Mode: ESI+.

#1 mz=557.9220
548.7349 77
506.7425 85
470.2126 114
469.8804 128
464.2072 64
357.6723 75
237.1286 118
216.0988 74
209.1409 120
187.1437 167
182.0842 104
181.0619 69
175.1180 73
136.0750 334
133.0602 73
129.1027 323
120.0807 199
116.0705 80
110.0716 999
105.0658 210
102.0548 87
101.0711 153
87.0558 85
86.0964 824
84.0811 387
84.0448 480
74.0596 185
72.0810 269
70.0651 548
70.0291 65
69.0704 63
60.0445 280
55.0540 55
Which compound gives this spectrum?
Small ions: 129.1027 C6H13N2O+, 120.0807 C8H10N+, 116.0705 C5H10NO2+, 110.0716 C5H8N3+, 105.0658 C3H9N2O2+, 102.0548 C4H8NO2+, 101.0711 C4H9N2O+, 87.0558 C3H7N2O+, 86.0964 C5H12N+, 84.0811 C5H10N+, 84.0448 C4H6NO+, 74.0596 C3H8NO+, 72.0810 C4H10N+, 70.0651 C4H8N+, 70.0291 C3H4NO+, 69.0704 C5H9+, 60.0445 C2H6NO+, 55.0540 C4H7+. Possible markers: 120.0807 (phenylalanine immonium), 110.0716 (histidine immonium), 86.0964 (leucine or isoleucine immonium). The spectrum may be mixed. Observed at 7.1 min. Energy setting: 32.

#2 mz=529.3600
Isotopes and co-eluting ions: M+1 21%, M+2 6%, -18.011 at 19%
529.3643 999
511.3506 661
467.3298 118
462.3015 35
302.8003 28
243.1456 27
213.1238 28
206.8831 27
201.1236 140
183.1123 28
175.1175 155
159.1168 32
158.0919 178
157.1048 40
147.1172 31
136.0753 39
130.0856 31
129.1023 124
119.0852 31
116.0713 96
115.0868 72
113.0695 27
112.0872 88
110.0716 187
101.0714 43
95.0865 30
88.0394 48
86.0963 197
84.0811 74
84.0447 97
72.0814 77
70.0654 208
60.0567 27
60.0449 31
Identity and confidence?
Precursor loses H2O to 511.3506. Candidate ion formulas, none certain: C26H49N4O7+, score 0.67. If right, neutral C26H48N4O7, [M+H]+. If C26H49N4O7+: fragment formulas: 511.3506 C26H47N4O6+, 243.1456 C10H19N4O3+, 213.1238 C10H17N2O3+, 201.1236 C9H17N2O3+, 183.1123 C9H15N2O2+, 159.1168 C12H15+, 158.0919 C6H12N3O2+, 147.1172 C11H15+, 136.0753 C8H10NO+, 130.0856 C6H12NO2+, 129.1023 C6H13N2O+, 119.0852 C9H11+, 116.0713 C5H10NO2+, 115.0868 C5H11N2O+, 112.0872 C5H10N3+, 110.0716 C5H8N3+, 101.0714 C4H9N2O+, 95.0865 C7H11+, 88.0394 C3H6NO2+, 86.0963 C5H12N+, 84.0811 C5H10N+, 84.0447 C4H6NO+, 72.0814 C4H10N+, 70.0654 C4H8N+, 60.0449 C2H6NO+. Observed at 7.2 min. Energy setting: 32.

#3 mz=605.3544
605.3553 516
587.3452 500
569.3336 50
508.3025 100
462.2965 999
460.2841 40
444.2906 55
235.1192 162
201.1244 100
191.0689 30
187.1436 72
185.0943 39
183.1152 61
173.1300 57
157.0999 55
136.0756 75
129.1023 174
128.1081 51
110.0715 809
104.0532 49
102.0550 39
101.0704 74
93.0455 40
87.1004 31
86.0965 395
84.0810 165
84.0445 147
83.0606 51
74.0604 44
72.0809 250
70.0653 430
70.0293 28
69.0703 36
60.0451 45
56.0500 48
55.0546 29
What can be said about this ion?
Precursor loses H2O to 587.3452. Small ions: 136.0756 C8H10NO+, 129.1023 C6H13N2O+, 110.0715 C5H8N3+, 101.0704 C4H9N2O+, 86.0965 C5H12N+, 84.0810 C5H10N+, 84.0445 C4H6NO+, 83.0606 C4H7N2+, 72.0809 C4H10N+, 70.0653 C4H8N+. Possible markers: 110.0715 (histidine immonium), 86.0965 (leucine or isoleucine immonium), 84.0810 (lysine or pipecolate immonium). Candidate ion formulas, none certain: C31H49N4O8+, score 0.50. The spectrum may be mixed. Observed at 7.1 min. Energy setting: 32.

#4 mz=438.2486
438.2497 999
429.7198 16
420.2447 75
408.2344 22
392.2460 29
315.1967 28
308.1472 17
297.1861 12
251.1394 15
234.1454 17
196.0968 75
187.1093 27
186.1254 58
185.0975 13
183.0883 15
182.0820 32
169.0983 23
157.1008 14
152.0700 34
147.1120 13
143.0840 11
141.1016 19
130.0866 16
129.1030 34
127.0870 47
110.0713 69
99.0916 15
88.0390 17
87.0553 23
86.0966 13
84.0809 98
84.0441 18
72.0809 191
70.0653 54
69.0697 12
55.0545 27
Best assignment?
The ion is C23H36NO7+. This scan alone may not settle the call. (p = 0.96) The spectrum may be mixed. Observed at 7.1 min. Energy setting: 32.
Peak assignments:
55.0545 = C4H7+
69.0697 = C5H9+
70.0653 = C4H8N+
72.0809 = C4H10N+
84.0441 = C4H6NO+
84.0809 = C5H10N+
86.0966 = C5H12N+
88.0390 = C3H6NO2+
130.0866 = C6H12NO2+
152.0700 = C8H10NO2+
157.1008 = C12H13+
182.0820 = C9H12NO3+
196.0968 = C10H14NO3+
297.1861 = C20H25O2+
315.1967 = C20H27O3+
438.2497 = C23H36NO7+ precursor

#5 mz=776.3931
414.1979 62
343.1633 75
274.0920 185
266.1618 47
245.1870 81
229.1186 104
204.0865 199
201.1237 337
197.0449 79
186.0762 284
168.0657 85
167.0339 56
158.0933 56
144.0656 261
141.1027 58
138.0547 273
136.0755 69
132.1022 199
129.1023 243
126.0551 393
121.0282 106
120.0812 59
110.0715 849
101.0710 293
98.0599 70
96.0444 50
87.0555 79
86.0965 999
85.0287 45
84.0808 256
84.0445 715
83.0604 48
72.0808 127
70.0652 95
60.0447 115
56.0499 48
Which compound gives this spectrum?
Small ions: 168.0657 C8H10NO3+, 144.0656 C6H10NO3+, 141.1027 C7H13N2O+, 138.0547 C7H8NO2+, 136.0755 C8H10NO+, 132.1022 C6H14NO2+, 129.1023 C6H13N2O+, 126.0551 C6H8NO2+, 120.0812 C8H10N+, 110.0715 C5H8N3+, 101.0710 C4H9N2O+, 98.0599 C5H8NO+, 96.0444 C5H6NO+, 87.0555 C3H7N2O+, 86.0965 C5H12N+, 84.0808 C5H10N+, 84.0445 C4H6NO+, 72.0808 C4H10N+, 70.0652 C4H8N+, 60.0447 C2H6NO+. Possible markers: 110.0715 (histidine immonium), 86.0965 (leucine or isoleucine immonium), 84.0808 (lysine or pipecolate immonium). The spectrum may be mixed. Observed at 7.0 min. Energy setting: 32.

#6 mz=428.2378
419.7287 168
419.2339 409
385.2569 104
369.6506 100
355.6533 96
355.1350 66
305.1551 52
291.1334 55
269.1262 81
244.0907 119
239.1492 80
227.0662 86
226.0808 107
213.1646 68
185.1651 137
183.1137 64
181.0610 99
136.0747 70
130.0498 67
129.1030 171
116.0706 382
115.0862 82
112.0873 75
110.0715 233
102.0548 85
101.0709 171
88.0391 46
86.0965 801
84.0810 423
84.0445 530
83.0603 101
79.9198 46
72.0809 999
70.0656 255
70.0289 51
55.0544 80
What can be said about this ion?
Small ions: 130.0498 C5H8NO3+, 116.0706 C5H10NO2+, 115.0862 C5H11N2O+, 112.0873 C5H10N3+, 110.0715 C5H8N3+, 102.0548 C4H8NO2+, 101.0709 C4H9N2O+, 86.0965 C5H12N+, 84.0810 C5H10N+, 84.0445 C4H6NO+, 83.0603 C4H7N2+, 72.0809 C4H10N+, 70.0656 C4H8N+, 70.0289 C3H4NO+, 55.0544 C4H7+. Possible markers: 110.0715 (histidine immonium), 86.0965 (leucine or isoleucine immonium), 84.0810 (lysine or pipecolate immonium). The spectrum may be mixed. Observed at 7.1 min. Energy setting: 32.

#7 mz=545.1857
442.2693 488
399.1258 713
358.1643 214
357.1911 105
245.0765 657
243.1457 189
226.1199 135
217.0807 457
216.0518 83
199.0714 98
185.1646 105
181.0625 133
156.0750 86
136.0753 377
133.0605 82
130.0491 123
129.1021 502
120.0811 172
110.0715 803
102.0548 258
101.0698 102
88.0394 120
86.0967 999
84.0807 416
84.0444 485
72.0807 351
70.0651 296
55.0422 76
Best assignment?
Small ions: 129.1021 C6H13N2O+, 120.0811 C8H10N+, 110.0715 C5H8N3+, 102.0548 C4H8NO2+, 88.0394 C3H6NO2+, 86.0967 C5H12N+, 84.0807 C5H10N+, 84.0444 C4H6NO+, 72.0807 C4H10N+, 70.0651 C4H8N+. Possible markers: 120.0811 (phenylalanine immonium), 110.0715 (histidine immonium), 86.0967 (leucine or isoleucine immonium). The spectrum may be mixed. Observed at 7.1 min. Energy setting: 32.

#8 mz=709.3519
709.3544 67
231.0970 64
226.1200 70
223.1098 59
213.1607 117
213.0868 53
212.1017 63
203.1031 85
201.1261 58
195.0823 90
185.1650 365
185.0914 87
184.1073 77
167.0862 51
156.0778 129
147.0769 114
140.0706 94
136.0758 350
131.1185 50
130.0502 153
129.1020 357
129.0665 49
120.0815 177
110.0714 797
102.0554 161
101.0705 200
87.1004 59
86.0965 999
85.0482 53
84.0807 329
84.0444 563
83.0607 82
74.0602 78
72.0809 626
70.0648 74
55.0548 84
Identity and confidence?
Small ions: 167.0862 C13H11+, 147.0769 C5H11N2O3+, 140.0706 C7H10NO2+, 136.0758 C8H10NO+, 130.0502 C5H8NO3+, 129.1020 C6H13N2O+, 110.0714 C5H8N3+, 102.0554 C4H8NO2+, 101.0705 C4H9N2O+, 86.0965 C5H12N+, 84.0807 C5H10N+, 84.0444 C4H6NO+, 83.0607 C4H7N2+, 74.0602 C3H8NO+, 72.0809 C4H10N+, 70.0648 C4H8N+, 55.0548 C4H7+. Possible markers: 136.0758 (tyrosine immonium), 110.0714 (histidine immonium), 86.0965 (leucine or isoleucine immonium). The spectrum may be mixed. Observed at 7.1 min. Energy setting: 32.

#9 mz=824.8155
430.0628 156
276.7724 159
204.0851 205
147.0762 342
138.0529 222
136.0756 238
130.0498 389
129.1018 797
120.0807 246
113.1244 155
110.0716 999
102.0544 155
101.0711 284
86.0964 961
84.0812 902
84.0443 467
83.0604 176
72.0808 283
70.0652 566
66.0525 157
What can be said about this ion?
Small ions: 147.0762 C5H11N2O3+, 136.0756 C8H10NO+, 130.0498 C5H8NO3+, 120.0807 C8H10N+, 110.0716 C5H8N3+, 101.0711 C4H9N2O+, 86.0964 C5H12N+, 84.0812 C5H10N+, 84.0443 C4H6NO+, 83.0604 C4H7N2+, 72.0808 C4H10N+, 70.0652 C4H8N+. Possible markers: 136.0756 (tyrosine immonium), 120.0807 (phenylalanine immonium), 110.0716 (histidine immonium). The spectrum may be mixed. Observed at 7.0 min. Energy setting: 32.

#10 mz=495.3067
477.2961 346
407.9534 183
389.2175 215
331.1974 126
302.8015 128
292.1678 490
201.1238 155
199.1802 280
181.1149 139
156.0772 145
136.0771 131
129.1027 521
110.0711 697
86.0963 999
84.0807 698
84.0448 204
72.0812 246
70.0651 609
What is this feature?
Precursor loses H2O to 477.2961. Small ions: 156.0772 C6H10N3O2+, 129.1027 C6H13N2O+, 110.0711 C5H8N3+, 86.0963 C5H12N+, 84.0807 C5H10N+, 84.0448 C4H6NO+, 72.0812 C4H10N+, 70.0651 C4H8N+. Possible markers: 110.0711 (histidine immonium), 86.0963 (leucine or isoleucine immonium), 84.0807 (lysine or pipecolate immonium). Observed at 7.1 min. Energy setting: 32.

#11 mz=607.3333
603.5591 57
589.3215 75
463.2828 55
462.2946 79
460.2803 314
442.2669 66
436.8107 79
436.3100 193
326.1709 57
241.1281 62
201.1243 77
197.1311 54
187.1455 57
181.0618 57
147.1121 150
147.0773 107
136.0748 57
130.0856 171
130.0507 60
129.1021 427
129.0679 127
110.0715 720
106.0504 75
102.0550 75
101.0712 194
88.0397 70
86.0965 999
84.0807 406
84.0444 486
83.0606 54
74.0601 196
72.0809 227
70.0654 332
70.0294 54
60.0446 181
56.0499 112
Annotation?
Small ions: 129.1021 C6H13N2O+, 110.0715 C5H8N3+, 106.0504 C3H8NO3+, 102.0550 C4H8NO2+, 101.0712 C4H9N2O+, 88.0397 C3H6NO2+, 86.0965 C5H12N+, 84.0807 C5H10N+, 84.0444 C4H6NO+, 83.0606 C4H7N2+, 74.0601 C3H8NO+, 72.0809 C4H10N+, 70.0654 C4H8N+, 70.0294 C3H4NO+, 60.0446 C2H6NO+, 56.0499 C3H6N+. Possible markers: 110.0715 (histidine immonium), 86.0965 (leucine or isoleucine immonium), 84.0807 (lysine or pipecolate immonium). Candidate ion formulas, none certain: C30H47N4O9+, score 0.28. The spectrum may be mixed. Observed at 7.1 min. Energy setting: 32.

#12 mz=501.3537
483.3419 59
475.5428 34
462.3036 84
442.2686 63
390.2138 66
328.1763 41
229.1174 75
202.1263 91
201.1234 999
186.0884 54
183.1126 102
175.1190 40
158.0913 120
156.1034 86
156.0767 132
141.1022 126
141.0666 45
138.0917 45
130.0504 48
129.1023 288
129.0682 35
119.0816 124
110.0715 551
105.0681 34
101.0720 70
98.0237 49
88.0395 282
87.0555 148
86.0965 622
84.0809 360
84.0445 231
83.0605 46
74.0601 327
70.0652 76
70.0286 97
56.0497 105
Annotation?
Best ion formula, uncertain: C26H49N2O7+. (p = 0.59) The spectrum may be mixed. Observed at 7.0 min. Energy setting: 32.
Peak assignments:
56.0497 = C3H6N+
70.0286 = C3H4NO+
70.0652 = C4H8N+
74.0601 = C3H8NO+
83.0605 = C4H7N2+
84.0445 = C4H6NO+
84.0809 = C5H10N+
86.0965 = C5H12N+
87.0555 = C3H7N2O+
88.0395 = C3H6NO2+
98.0237 = C4H4NO2+
101.0720 = C4H9N2O+
119.0816 = C4H11N2O2+
129.1023 = C6H13N2O+
130.0504 = C5H8NO3+
138.0917 = C8H12NO+
141.0666 = C6H9N2O2+
141.1022 = C7H13N2O+
183.1126 = C9H15N2O2+
201.1234 = C9H17N2O3+
328.1763 = C16H26NO6+
483.3419 = C26H47N2O6+

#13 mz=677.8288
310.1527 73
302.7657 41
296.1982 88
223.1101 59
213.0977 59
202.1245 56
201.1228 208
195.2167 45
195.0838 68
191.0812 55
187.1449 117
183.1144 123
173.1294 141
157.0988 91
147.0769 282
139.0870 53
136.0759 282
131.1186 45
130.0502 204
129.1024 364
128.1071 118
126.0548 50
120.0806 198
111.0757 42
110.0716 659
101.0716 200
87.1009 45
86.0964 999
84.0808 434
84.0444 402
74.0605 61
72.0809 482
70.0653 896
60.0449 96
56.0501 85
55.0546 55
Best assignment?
Small ions: 147.0769 C5H11N2O3+, 139.0870 C7H11N2O+, 136.0759 C8H10NO+, 130.0502 C5H8NO3+, 129.1024 C6H13N2O+, 128.1071 C7H14NO+, 126.0548 C6H8NO2+, 120.0806 C8H10N+, 110.0716 C5H8N3+, 101.0716 C4H9N2O+, 86.0964 C5H12N+, 84.0808 C5H10N+, 84.0444 C4H6NO+, 74.0605 C3H8NO+, 72.0809 C4H10N+, 70.0653 C4H8N+, 60.0449 C2H6NO+, 56.0501 C3H6N+, 55.0546 C4H7+. Possible markers: 136.0759 (tyrosine immonium), 120.0806 (phenylalanine immonium), 110.0716 (histidine immonium). The spectrum may be mixed. Observed at 7.1 min. Energy setting: 32.

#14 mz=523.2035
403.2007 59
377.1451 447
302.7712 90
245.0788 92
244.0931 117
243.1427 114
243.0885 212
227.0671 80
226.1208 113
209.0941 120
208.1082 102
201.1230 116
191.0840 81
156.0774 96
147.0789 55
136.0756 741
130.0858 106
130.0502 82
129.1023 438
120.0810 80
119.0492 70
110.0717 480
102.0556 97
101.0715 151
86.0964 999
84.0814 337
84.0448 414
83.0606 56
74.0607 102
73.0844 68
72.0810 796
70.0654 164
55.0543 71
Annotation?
Precursor loses C6H10O4 to 377.1451. Small ions: 136.0756 C8H10NO+, 130.0502 C5H8NO3+, 129.1023 C6H13N2O+, 120.0810 C8H10N+, 110.0717 C5H8N3+, 102.0556 C4H8NO2+, 101.0715 C4H9N2O+, 86.0964 C5H12N+, 84.0814 C5H10N+, 84.0448 C4H6NO+, 83.0606 C4H7N2+, 74.0607 C3H8NO+, 72.0810 C4H10N+, 70.0654 C4H8N+, 55.0543 C4H7+. Possible markers: 136.0756 (tyrosine immonium), 110.0717 (histidine immonium), 86.0964 (leucine or isoleucine immonium). Candidate ion formulas, none certain: C23H31N4O10+, score 0.15. The spectrum may be mixed. Observed at 7.1 min. Energy setting: 32.

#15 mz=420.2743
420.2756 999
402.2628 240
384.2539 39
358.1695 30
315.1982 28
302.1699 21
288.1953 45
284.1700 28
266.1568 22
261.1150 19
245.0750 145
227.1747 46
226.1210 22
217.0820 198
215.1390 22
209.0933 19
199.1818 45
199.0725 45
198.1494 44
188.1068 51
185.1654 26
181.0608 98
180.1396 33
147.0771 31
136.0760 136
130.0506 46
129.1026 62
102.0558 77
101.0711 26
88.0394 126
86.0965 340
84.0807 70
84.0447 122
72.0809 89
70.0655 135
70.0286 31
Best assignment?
C24H38NO5+; most likely C24H37NO5 as [M+H]+. No structure assigned. (p = 0.73) The spectrum may be mixed. Observed at 7.1 min. Energy setting: 32.
Ranked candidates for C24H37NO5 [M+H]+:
0.16 Aspochalasin E, CC1=CC2C=C(C)C(C)C3C(CC(C)C)NC(=O)C23C(=O)CC(O)C(O)C(O)CC1
0.07 CC1=CC2C(O)C(C)=C(C)C3C(CC(C)C)NC(=O)C23C(=O)CC(O)C(O)CCC1
0.77 other
Peak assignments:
70.0286 = C3H4NO+
70.0655 = C4H8N+
72.0809 = C4H10N+
84.0447 = C4H6NO+
84.0807 = C5H10N+
86.0965 = C5H12N+
88.0394 = C3H6NO2+
102.0558 = C4H8NO2+
130.0506 = C5H8NO3+
136.0760 = C8H10NO+
188.1068 = C12H14NO+
198.1494 = C11H20NO2+
288.1953 = C18H26NO2+
384.2539 = C24H34NO3+
402.2628 = C24H36NO4+
420.2756 = C24H38NO5+ precursor

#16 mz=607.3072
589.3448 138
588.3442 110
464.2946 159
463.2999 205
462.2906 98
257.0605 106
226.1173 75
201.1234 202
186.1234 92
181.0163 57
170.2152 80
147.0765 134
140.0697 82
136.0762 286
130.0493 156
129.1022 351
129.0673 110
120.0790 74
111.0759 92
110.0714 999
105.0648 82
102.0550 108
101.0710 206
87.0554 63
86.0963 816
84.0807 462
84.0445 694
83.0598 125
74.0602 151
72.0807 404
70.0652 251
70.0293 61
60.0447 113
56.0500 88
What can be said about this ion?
Small ions: 147.0765 C5H11N2O3+, 136.0762 C8H10NO+, 129.1022 C6H13N2O+, 110.0714 C5H8N3+, 102.0550 C4H8NO2+, 101.0710 C4H9N2O+, 87.0554 C3H7N2O+, 86.0963 C5H12N+, 84.0807 C5H10N+, 84.0445 C4H6NO+, 74.0602 C3H8NO+, 72.0807 C4H10N+, 70.0652 C4H8N+, 70.0293 C3H4NO+, 60.0447 C2H6NO+, 56.0500 C3H6N+. Possible markers: 136.0762 (tyrosine immonium), 110.0714 (histidine immonium), 86.0963 (leucine or isoleucine immonium). The spectrum may be mixed. Observed at 7.1 min. Energy setting: 32.

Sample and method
Sample origin: Homo sapiens
Instrument: Thermo Q Exactive HF-X Orbitrap
Run details: clinical group: normal semen quality; birth outcome: Live birth; material: seminal plasma; seminal quality: NSQ; chromatography: Reversed phase; Acquity UPLC HSS T3 C18 (100 x 2.1mm, 1.8um)
Dataset: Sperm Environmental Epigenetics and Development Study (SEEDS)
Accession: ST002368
